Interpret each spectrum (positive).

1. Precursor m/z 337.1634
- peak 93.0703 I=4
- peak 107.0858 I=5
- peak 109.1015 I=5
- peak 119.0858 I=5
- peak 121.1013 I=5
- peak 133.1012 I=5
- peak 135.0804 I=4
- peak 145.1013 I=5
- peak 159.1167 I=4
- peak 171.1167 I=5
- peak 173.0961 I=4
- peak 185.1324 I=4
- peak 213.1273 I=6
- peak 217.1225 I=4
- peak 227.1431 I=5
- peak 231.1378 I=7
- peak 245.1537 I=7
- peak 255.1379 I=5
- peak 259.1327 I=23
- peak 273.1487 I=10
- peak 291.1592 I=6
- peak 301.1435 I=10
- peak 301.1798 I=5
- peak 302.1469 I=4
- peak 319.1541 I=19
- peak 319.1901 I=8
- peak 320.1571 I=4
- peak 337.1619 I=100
Precursor loses H2O to 319.1541, 2 H2O to 301.1435, CH2O2 to 291.1592, CH2O2 + H2O to 273.1487. Small ions: 173.0961 C12H13O+, 145.1013 C11H13+, 135.0804 C9H11O+, 119.0858 C9H11+, 109.1015 C8H13+, 107.0858 C8H11+, 93.0703 C7H9+. Elutes at 416 s.

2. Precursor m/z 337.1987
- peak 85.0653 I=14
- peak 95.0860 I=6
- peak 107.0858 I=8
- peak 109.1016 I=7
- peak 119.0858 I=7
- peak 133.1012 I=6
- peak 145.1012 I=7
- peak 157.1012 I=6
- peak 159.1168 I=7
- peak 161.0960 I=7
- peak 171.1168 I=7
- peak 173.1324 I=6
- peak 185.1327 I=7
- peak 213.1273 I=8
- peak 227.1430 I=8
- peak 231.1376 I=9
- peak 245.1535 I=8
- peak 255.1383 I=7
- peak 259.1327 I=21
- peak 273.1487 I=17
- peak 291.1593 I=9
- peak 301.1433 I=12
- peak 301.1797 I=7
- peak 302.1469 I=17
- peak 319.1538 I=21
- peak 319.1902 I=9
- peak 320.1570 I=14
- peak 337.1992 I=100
Precursor loses H2O to 319.1902, 2 H2O to 301.1797. Small ions: 173.1324 C13H17+, 171.1168 C13H15+, 159.1168 C12H15+, 157.1012 C12H13+, 145.1012 C11H13+, 119.0858 C9H11+, 109.1016 C8H13+, 107.0858 C8H11+, 95.0860 C7H11+, 85.0653 C5H9O+. Elutes at 417 s.

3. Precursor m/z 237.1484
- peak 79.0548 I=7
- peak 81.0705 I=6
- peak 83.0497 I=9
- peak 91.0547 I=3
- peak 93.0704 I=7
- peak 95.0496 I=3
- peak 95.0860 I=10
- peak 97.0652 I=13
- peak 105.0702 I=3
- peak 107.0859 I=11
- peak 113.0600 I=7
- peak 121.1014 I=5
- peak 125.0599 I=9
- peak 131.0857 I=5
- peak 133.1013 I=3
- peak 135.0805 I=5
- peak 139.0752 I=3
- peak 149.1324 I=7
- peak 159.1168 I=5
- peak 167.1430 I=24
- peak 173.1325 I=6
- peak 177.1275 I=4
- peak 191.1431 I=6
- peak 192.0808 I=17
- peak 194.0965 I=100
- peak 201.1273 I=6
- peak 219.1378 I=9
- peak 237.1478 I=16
Ion formula C14H21O3+; adduct and structure open. Elutes at 418 s.

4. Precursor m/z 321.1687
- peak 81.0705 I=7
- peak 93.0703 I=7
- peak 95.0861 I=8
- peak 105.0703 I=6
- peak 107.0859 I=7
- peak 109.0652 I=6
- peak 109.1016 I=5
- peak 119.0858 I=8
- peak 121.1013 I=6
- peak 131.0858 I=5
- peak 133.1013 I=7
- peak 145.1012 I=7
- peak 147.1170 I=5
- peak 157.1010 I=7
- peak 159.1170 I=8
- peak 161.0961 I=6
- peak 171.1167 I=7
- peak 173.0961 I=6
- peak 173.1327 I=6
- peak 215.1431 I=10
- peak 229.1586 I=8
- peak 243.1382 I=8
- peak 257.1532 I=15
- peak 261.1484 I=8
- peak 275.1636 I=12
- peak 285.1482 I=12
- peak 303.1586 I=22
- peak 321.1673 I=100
Precursor loses H2O to 303.1586, 2 H2O to 285.1482, CH2O2 to 275.1636, CH2O2 + H2O to 257.1532. Small ions: 173.1327 C13H17+, 173.0961 C12H13O+, 161.0961 C11H13O+, 159.1170 C12H15+, 147.1170 C11H15+, 145.1012 C11H13+, 131.0858 C10H11+, 119.0858 C9H11+, 109.1016 C8H13+, 109.0652 C7H9O+, 107.0859 C8H11+, 105.0703 C8H9+, 95.0861 C7H11+, 93.0703 C7H9+, 81.0705 C6H9+. Elutes at 419 s.

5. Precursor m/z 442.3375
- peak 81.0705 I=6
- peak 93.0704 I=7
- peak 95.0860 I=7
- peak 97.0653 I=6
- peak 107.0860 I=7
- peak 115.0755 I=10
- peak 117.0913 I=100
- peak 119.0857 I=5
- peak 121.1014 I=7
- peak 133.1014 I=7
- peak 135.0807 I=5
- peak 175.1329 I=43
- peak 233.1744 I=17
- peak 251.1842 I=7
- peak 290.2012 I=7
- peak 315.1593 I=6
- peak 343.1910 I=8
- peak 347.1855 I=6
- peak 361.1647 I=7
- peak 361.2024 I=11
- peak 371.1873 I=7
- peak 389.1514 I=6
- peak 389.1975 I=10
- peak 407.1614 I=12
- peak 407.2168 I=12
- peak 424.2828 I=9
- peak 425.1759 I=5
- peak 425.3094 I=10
Likely PPG (7), CC(O)COC(C)COC(C)COC(C)COC(C)COC(C)COC(C)CO or a close isomer (C21H44O8, [M+NH4]+). Likely class: Organooxygen compounds. A better scan would help confirm this. (p = 0.71). Elutes at 421 s.
Peak assignments: 81.0705: C6H9+; 93.0704: C7H9+; 95.0860: C7H11+; 97.0653: C6H9O+; 107.0860: C8H11+; 115.0755: C6H11O2+; 117.0913: C6H13O2+; 119.0857: C9H11+; 135.0807: C9H11O+; 175.1329: C9H19O3+; 233.1744: C12H25O4+
Structure candidates for C21H44O8 [M+NH4]+, most likely first: PPG (7), CC(O)COC(C)COC(C)COC(C)COC(C)COC(C)COC(C)CO 20%; CC(O)COCC(C)OCC(C)OCC(C)OCC(C)OCC(C)OCC(C)O 3%; OCCCOCCCOCCCOCCCOCCCOCCCOCCCO 3%; something else 74%

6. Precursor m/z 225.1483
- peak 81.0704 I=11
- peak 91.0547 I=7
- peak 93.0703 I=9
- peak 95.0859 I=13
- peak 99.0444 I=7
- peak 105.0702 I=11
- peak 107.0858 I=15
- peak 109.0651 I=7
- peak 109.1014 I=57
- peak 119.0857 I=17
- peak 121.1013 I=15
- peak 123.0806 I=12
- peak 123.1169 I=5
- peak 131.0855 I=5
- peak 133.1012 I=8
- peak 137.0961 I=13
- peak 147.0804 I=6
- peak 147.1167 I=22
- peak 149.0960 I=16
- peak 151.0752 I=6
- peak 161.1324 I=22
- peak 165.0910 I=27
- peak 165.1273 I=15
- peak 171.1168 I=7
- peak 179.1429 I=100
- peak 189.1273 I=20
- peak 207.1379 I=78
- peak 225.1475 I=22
Ion C13H21O3+, likely [M+H]+ of C13H20O3; structure open. (p = 0.90). Elutes at 421 s.
Peak assignments: 81.0704: C6H9+; 91.0547: C7H7+; 93.0703: C7H9+; 95.0859: C7H11+; 99.0444: C5H7O2+; 105.0702: C8H9+; 107.0858: C8H11+; 109.0651: C7H9O+; 109.1014: C8H13+; 119.0857: C9H11+; 123.0806: C8H11O+; 123.1169: C9H15+; 131.0855: C10H11+ (C3H10O3 lost); 137.0961: C9H13O+ (C4H8O2 lost); 147.0804: C10H11O+ (C3H10O2 lost); 147.1167: C11H15+ (C2H6O3 lost); 149.0960: C10H13O+ (C3H8O2 lost); 151.0752: C9H11O2+ (C4H10O lost); 161.1324: C12H17+ (CH2O2 + H2O lost); 165.0910: C10H13O2+ (C3H8O lost); 165.1273: C11H17O+ (C2H4O2 lost); 171.1168: C13H15+ (3 H2O lost); 179.1429: C12H19O+ (CH2O2 lost); 189.1273: C13H17O+ (2 H2O lost); 207.1379: C13H19O2+ (H2O lost); 225.1475: C13H21O3+ (precursor)

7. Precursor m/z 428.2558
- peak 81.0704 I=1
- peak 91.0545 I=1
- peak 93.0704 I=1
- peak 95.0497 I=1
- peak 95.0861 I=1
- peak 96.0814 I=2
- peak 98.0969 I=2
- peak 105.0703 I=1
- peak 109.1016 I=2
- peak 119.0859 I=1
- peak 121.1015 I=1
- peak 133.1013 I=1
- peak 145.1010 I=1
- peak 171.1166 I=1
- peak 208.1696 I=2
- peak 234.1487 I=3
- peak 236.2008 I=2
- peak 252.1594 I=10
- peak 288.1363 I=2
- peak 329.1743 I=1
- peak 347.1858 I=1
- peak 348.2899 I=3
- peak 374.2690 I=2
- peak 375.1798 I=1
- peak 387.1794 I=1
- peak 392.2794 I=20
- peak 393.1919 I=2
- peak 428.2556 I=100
Precursor loses HCl to 392.2794, HPO3 to 348.2899. Small ions: 109.1016 C8H13+, 98.0969 C6H12N+, 96.0814 C6H10N+, 95.0861 C7H11+, 93.0704 C7H9+, 81.0704 C6H9+. Elutes at 422 s.

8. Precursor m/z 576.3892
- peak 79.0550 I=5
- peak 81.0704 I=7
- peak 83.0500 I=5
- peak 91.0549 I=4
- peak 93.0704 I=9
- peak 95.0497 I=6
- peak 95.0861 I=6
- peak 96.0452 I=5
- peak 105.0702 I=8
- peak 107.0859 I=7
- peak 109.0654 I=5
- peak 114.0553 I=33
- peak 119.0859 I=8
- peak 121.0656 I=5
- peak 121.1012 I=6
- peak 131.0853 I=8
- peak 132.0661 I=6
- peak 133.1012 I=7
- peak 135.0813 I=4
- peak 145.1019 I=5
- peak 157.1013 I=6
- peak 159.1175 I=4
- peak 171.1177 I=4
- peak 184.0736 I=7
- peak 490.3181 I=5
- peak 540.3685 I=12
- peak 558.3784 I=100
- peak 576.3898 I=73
Ion C33H54NO7+, likely [M+H]+ of C33H53NO7; structure open. Elutes at 422 s.

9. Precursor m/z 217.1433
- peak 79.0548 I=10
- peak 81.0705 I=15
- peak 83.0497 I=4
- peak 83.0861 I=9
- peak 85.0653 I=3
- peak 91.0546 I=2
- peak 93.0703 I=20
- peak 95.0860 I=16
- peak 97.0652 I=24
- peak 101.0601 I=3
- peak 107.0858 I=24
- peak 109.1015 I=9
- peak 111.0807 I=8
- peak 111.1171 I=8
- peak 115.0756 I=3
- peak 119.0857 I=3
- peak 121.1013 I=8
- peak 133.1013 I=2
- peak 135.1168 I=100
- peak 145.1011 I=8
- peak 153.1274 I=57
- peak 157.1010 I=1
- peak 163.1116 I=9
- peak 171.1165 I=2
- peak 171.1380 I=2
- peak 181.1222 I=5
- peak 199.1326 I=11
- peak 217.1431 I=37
[M+H]+ of C11H20O4, probably Undecanedioic acid, O=C(O)CCCCCCCCCC(=O)O. Likely class: Fatty Acyls. (p = 0.76). Elutes at 422 s.
Peak assignments: 79.0548: C6H7+; 81.0705: C6H9+; 83.0497: C5H7O+; 83.0861: C6H11+; 93.0703: C7H9+; 95.0860: C7H11+; 97.0652: C6H9O+; 107.0858: C8H11+; 109.1015: C8H13+; 111.0807: C7H11O+; 111.1171: C8H15+; 135.1168: C10H15+ (CH6O4 lost); 145.1011: C11H13+ (H8O4 lost); 153.1274: C10H17O+ (CH2O2 + H2O lost); 163.1116: C11H15O+ (3 H2O lost); 181.1222: C11H17O2+ (2 H2O lost); 199.1326: C11H19O3+ (H2O lost); 217.1431: C11H21O4+ (precursor)
Structure candidates for C11H20O4 [M+H]+, most likely first: Undecanedioic acid, O=C(O)CCCCCCCCCC(=O)O 76%; something else 24%

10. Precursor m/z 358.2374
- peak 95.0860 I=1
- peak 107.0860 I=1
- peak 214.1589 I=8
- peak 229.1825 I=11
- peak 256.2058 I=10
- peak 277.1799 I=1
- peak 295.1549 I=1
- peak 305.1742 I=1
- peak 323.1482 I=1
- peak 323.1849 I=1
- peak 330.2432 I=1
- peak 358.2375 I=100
Ion formula probably C22H32NO3+. (p = 0.82). Elutes at 423 s.
Peak assignments: 95.0860: C7H11+; 107.0860: C8H11+; 214.1589: C15H20N+; 229.1825: C16H23N+•; 256.2058: C18H26N+; 277.1799: C17H25O3+ (C5H7N lost); 330.2432: C21H32NO2+ (CO lost); 358.2375: C22H32NO3+ (precursor)

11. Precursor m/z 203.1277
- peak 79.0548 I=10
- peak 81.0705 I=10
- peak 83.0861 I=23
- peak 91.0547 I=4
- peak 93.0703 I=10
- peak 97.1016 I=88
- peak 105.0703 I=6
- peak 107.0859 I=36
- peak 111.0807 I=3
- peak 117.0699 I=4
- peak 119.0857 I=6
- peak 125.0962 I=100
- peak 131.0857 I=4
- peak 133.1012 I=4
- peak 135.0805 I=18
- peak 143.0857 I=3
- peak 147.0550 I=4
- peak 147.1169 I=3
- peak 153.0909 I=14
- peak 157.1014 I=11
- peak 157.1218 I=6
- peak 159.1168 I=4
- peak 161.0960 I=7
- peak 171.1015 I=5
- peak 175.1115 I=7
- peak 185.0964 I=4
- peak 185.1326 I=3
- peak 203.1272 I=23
Tentatively COC(=O)CCCCCCCC(=O)O or a related isomer (C10H18O4, [M+H]+). (p = 0.51). Elutes at 424 s.
Peak assignments: 79.0548: C6H7+; 81.0705: C6H9+; 83.0861: C6H11+; 91.0547: C7H7+; 93.0703: C7H9+; 97.1016: C7H13+; 105.0703: C8H9+ (C2H10O4 lost); 107.0859: C8H11+ (C2H8O4 lost); 117.0699: C9H9+ (CH10O4 lost); 119.0857: C9H11+ (CH8O4 lost); 125.0962: C8H13O+ (C2H6O3 lost); 131.0857: C10H11+ (H8O4 lost); 135.0805: C9H11O+ (CH8O3 lost); 153.0909: C9H13O2+ (CH6O2 lost); 157.1218: C9H17O2+ (CH2O2 lost); 171.1015: C9H15O3+ (CH4O lost); 203.1272: C10H19O4+ (precursor)
Structure candidates for C10H18O4 [M+H]+, most likely first: COC(=O)CCCCCCCC(=O)O 44%; Sebacic acid, O=C(O)CCCCCCCCC(=O)O 9%; something else 47%

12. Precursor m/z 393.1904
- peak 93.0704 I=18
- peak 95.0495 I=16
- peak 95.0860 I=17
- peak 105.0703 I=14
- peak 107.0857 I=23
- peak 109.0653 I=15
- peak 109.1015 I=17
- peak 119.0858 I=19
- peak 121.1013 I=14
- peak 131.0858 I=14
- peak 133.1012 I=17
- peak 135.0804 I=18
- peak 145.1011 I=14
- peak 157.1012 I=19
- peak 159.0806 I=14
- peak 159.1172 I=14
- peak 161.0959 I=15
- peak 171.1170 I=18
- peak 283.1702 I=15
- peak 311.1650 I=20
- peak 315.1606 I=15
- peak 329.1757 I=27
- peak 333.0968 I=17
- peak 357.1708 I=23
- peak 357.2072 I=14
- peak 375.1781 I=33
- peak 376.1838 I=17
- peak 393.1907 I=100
Ion C21H29O7+, likely [M+H]+ of C21H28O7; structure open. (p = 0.87). Elutes at 428 s.
Peak assignments: 93.0704: C7H9+; 95.0495: C6H7O+; 95.0860: C7H11+; 105.0703: C8H9+; 107.0857: C8H11+; 109.0653: C7H9O+; 109.1015: C8H13+; 119.0858: C9H11+; 131.0858: C10H11+; 135.0804: C9H11O+; 145.1011: C11H13+; 157.1012: C12H13+; 159.0806: C11H11O+; 159.1172: C12H15+; 161.0959: C11H13O+; 171.1170: C13H15+; 283.1702: C19H23O2+; 311.1650: C20H23O3+ (CH6O4 lost); 315.1606: C19H23O4+ (C2H6O3 lost); 329.1757: C20H25O4+ (CH2O2 + H2O lost); 357.1708: C21H25O5+ (2 H2O lost); 393.1907: C21H29O7+ (precursor)

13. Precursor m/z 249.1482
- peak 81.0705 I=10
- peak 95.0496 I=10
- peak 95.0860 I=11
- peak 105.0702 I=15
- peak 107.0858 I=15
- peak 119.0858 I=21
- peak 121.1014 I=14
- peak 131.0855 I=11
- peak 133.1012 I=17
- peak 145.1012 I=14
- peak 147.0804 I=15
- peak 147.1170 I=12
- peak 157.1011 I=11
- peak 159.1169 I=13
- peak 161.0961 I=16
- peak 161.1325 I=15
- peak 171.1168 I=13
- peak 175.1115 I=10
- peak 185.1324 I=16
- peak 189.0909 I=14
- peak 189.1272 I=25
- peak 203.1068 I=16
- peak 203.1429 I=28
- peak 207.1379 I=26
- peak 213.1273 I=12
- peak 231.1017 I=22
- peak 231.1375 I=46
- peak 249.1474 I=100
Precursor loses H2O to 231.1375, C2H2O to 207.1379, CH2O2 to 203.1429, C2H4O2 to 189.1272. Small ions: 171.1168 C13H15+, 161.1325 C12H17+, 161.0961 C11H13O+, 159.1169 C12H15+, 157.1011 C12H13+, 147.1170 C11H15+, 147.0804 C10H11O+, 145.1012 C11H13+, 131.0855 C10H11+, 119.0858 C9H11+, 107.0858 C8H11+, 105.0702 C8H9+, 95.0860 C7H11+, 95.0496 C6H7O+, 81.0705 C6H9+. Elutes at 429 s.

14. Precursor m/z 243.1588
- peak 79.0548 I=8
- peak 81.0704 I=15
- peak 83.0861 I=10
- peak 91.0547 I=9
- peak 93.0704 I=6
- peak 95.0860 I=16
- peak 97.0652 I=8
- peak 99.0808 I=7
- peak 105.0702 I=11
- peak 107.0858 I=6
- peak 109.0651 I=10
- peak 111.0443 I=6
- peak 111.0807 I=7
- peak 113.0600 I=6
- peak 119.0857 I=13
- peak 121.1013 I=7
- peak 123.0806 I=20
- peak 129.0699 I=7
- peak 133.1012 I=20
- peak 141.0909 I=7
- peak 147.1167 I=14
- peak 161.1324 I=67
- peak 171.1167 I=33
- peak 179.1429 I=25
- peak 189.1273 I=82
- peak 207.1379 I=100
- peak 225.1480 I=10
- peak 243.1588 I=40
Ion C13H23O4+, likely [M+H]+ of C13H22O4; structure open. (p = 0.90). Elutes at 432 s.
Peak assignments: 79.0548: C6H7+; 81.0704: C6H9+; 83.0861: C6H11+; 91.0547: C7H7+; 93.0704: C7H9+; 95.0860: C7H11+; 97.0652: C6H9O+; 99.0808: C6H11O+; 105.0702: C8H9+; 107.0858: C8H11+; 109.0651: C7H9O+; 111.0443: C6H7O2+; 111.0807: C7H11O+; 113.0600: C6H9O2+; 119.0857: C9H11+; 123.0806: C8H11O+; 129.0699: C10H9+; 141.0909: C8H13O2+; 147.1167: C11H15+ (C2H8O4 lost); 161.1324: C12H17+ (CH6O4 lost); 171.1167: C13H15+ (H8O4 lost); 179.1429: C12H19O+ (CH2O2 + H2O lost); 189.1273: C13H17O+ (3 H2O lost); 207.1379: C13H19O2+ (2 H2O lost); 243.1588: C13H23O4+ (precursor)

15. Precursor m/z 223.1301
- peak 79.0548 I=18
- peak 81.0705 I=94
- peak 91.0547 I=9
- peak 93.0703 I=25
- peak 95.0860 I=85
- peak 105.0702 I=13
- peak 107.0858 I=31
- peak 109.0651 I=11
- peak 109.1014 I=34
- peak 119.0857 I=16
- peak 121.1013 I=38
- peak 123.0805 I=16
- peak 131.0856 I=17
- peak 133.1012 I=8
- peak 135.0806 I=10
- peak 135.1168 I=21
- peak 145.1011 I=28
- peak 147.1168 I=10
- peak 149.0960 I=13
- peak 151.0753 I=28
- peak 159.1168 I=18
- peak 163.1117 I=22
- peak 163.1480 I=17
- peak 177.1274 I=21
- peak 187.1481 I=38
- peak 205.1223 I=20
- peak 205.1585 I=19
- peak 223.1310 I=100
Ion formula probably C11H20NaO3+. (p = 0.65). Elutes at 437 s.
Peak assignments: 79.0548: C6H7+; 81.0705: C6H9+; 91.0547: C7H7+; 93.0703: C7H9+; 95.0860: C7H11+; 105.0702: C8H9+; 107.0858: C8H11+; 109.0651: C7H9O+; 109.1014: C8H13+; 119.0857: C9H11+; 123.0805: C8H11O+; 131.0856: C10H11+ (CH9NaO3 lost); 135.0806: C9H11O+ (C2H9NaO2 lost); 135.1168: C10H15+ (CH5NaO3 lost); 145.1011: C11H13+ (H7NaO3 lost); 147.1168: C11H15+ (H5NaO3 lost); 149.0960: C10H13O+ (CH7NaO2 lost); 163.1117: C11H15O+ (H5NaO2 lost); 223.1310: C11H20NaO3+ (precursor)

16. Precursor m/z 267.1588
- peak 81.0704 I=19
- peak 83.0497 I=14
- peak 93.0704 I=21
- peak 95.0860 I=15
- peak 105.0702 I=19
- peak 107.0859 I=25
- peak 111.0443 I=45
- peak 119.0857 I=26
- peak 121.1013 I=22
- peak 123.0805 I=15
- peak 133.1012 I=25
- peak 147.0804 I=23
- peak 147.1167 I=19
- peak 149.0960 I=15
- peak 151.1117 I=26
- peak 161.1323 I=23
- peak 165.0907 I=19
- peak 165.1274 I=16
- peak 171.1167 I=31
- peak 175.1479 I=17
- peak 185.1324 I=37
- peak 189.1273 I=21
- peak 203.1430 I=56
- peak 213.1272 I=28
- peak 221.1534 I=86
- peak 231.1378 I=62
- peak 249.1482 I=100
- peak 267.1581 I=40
Ion C15H23O4+, likely [M+H]+ of C15H22O4; structure open. Likely class: Prenol lipids. (p = 0.90). Elutes at 438 s.
Peak assignments: 81.0704: C6H9+; 83.0497: C5H7O+; 93.0704: C7H9+; 95.0860: C7H11+; 105.0702: C8H9+; 107.0859: C8H11+; 111.0443: C6H7O2+; 119.0857: C9H11+; 123.0805: C8H11O+; 147.0804: C10H11O+; 147.1167: C11H15+; 149.0960: C10H13O+; 151.1117: C10H15O+; 161.1323: C12H17+; 165.0907: C10H13O2+; 165.1274: C11H17O+; 171.1167: C13H15+ (C2H8O4 lost); 175.1479: C13H19+ (C2H4O4 lost); 185.1324: C14H17+ (CH6O4 lost); 189.1273: C13H17O+ (C2H6O3 lost); 203.1430: C14H19O+ (CH2O2 + H2O lost); 213.1272: C15H17O+ (3 H2O lost); 221.1534: C14H21O2+ (CH2O2 lost); 231.1378: C15H19O2+ (2 H2O lost); 249.1482: C15H21O3+ (H2O lost); 267.1581: C15H23O4+ (precursor)

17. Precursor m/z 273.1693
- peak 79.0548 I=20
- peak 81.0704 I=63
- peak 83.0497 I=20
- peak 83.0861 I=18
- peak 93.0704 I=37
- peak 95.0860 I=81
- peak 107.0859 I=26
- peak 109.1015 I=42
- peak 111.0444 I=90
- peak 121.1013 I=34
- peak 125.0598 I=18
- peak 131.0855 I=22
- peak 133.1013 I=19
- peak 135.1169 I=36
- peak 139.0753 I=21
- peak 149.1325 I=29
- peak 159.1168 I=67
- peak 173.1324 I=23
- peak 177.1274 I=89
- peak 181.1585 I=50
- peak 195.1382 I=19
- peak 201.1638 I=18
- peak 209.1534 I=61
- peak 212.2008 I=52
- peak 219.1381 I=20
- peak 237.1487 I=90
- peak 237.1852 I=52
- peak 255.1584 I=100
Ion C14H25O5+, likely [M+H]+ of C14H24O5; structure open. (p = 0.85). Elutes at 444 s.
Peak assignments: 79.0548: C6H7+; 81.0704: C6H9+; 83.0497: C5H7O+; 83.0861: C6H11+; 93.0704: C7H9+; 95.0860: C7H11+; 107.0859: C8H11+; 109.1015: C8H13+; 111.0444: C6H7O2+; 125.0598: C7H9O2+; 131.0855: C10H11+; 135.1169: C10H15+; 139.0753: C8H11O2+; 149.1325: C11H17+; 159.1168: C12H15+; 173.1324: C13H17+; 177.1274: C12H17O+ (C2H8O4 lost); 181.1585: C12H21O+ (C2H4O4 lost); 195.1382: C12H19O2+ (C2H6O3 lost); 209.1534: C13H21O2+ (CH2O2 + H2O lost); 219.1381: C14H19O2+ (3 H2O lost); 237.1487: C14H21O3+ (2 H2O lost)

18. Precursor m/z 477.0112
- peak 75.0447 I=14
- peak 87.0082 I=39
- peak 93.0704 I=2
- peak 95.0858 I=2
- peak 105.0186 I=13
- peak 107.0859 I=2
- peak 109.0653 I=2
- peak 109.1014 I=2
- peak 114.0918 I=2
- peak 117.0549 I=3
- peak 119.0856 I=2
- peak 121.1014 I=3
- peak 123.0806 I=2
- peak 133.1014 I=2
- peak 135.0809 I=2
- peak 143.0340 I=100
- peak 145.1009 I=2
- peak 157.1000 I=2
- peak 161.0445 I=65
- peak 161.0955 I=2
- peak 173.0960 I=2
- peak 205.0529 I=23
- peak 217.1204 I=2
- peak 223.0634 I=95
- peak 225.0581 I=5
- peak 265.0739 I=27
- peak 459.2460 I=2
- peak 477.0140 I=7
Ranked ion formulas (unconfirmed): C12H17N2O14S2+, score 0.09. Small ions: 143.0340 C6H7O4+, 105.0186 C3H5O4+, 87.0082 C3H3O3+, 75.0447 C3H7O2+. Elutes at 449 s.

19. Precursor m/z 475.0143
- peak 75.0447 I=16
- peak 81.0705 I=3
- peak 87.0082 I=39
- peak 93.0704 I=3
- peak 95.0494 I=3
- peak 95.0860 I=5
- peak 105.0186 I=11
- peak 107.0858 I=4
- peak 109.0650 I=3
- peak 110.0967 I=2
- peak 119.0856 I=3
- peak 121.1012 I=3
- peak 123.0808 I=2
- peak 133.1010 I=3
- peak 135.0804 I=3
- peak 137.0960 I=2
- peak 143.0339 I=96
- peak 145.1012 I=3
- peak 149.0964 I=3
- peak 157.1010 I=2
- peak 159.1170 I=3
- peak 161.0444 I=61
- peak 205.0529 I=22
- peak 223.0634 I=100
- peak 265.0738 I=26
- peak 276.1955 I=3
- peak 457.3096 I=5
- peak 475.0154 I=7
Likely metal adduct ion. (p = 0.73). Elutes at 449 s.

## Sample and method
Source given for the study: environmental samples
Acquired on: Q Exactive
Preparation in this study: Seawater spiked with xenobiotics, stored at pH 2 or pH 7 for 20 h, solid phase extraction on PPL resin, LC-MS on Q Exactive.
Study design: Twenty-five common xenobiotics were spiked at several amounts into coastal seawater and stored at pH 2 or pH 7 for 20 h. Samples were then extracted on PPL resin to test extraction efficiency and possible hydrolytic degradation.
Dose: 1 ng
Time: 20 h
Material: seawater extracted on PPL resin
Treatment: xenobiotic mix spike
Storage ph: 2
Setting: coastal seawater pier
Study: Ocean Xenobiotoc PPL Extraction Efficiency Experiment
Keywords: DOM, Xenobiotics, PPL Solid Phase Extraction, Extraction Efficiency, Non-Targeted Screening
